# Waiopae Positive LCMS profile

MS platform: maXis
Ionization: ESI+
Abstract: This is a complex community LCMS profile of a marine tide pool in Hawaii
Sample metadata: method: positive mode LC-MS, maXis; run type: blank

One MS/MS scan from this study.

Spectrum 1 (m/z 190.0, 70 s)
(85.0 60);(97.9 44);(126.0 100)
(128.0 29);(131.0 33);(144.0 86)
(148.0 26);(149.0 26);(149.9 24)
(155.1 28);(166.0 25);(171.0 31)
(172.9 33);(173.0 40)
Reads as inorganic or metal-containing ion.
